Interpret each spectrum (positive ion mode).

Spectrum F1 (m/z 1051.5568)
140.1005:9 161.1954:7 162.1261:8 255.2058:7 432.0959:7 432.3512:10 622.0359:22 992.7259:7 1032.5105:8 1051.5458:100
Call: Best ion formula, uncertain: C50H84NO22+. What was isolated is the M+1 isotope of that ion. Observed at 126 s.

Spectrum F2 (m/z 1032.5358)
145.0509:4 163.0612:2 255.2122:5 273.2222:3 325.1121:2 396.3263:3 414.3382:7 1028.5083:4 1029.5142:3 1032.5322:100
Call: Ion C50H82NO21+, likely [M+H]+ of C50H81NO21; structure open. Observed at 140 s.
Chance of each structure for C50H81NO21 [M+H]+: CC1CCC2(C)C(=NC1)OC1CC3C4CCC5CC(OC6OC(CO)C(OC7OC(CO)C(O)C(OC8OCC(O)C(O)C8O)C7OC7OC(CO)C(O)C(O)C7O)C(O)C6O)CCC5(C)C4CCC3(C)C12, p=0.06; CC1CCC2=[N+](C1)C1([O-])CC3C4CCC5CC(OC6OC(CO)C(OC7OC(CO)C(O)C(OC8OCC(O)C(O)C8O)C7OC7OC(CO)C(O)C(O)C7O)C(O)C6O)CCC5(C)C4CCC3(C)C1C2C, p=0.05; not listed, p=0.89
Annotated peaks: 1032.5322 = C50H82NO21+ precursor; 414.3382 = C27H44NO2+; 396.3263 = C27H42NO+; 325.1121 = C12H21O10+; 273.2222 = C19H29O+; 255.2122 = C19H27+; 163.0612 = C6H11O5+

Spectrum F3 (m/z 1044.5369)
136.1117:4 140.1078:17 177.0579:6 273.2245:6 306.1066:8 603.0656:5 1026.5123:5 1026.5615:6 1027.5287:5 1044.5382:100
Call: By mass alone: 140.1078 C8H14NO+, 136.1117 C9H14N+. Observed at 146 s.

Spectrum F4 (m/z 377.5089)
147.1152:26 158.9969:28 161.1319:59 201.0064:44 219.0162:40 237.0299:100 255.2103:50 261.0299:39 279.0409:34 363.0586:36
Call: By mass alone: 161.1319 C12H17+. Observed at 165 s.

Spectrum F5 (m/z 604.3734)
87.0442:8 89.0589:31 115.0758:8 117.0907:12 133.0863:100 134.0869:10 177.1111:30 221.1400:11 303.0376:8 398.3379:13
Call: Best ion formula, uncertain: C30H54NO11+. This scan alone may not settle the call. Observed at 171 s.
Annotated peaks: 133.0863 = C6H13O3+; 117.0907 = C6H13O2+; 115.0758 = C6H11O2+; 89.0589 = C4H9O2+; 87.0442 = C4H7O2+

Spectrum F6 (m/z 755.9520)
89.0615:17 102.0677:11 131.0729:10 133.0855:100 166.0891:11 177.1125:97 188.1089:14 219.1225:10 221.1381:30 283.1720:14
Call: Unknown. Observed at 190 s.

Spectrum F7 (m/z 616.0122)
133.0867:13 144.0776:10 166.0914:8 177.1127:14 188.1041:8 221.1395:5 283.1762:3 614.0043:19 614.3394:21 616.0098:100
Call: By mass alone: 133.0867 C6H13O3+. Observed at 204 s.

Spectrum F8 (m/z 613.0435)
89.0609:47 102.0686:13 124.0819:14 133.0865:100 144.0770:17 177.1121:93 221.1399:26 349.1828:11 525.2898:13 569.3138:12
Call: By mass alone: 133.0865 C6H13O3+. Observed at 205 s.

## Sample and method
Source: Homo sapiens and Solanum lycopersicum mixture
MS platform: maXis
This injection: material: mixture of human serum (NIST SRM 1950), human fecal extracts and tomato seedling extract; serum percent: 0; extract: 70/30 methanol/water, SPE Oasis HLB
Project: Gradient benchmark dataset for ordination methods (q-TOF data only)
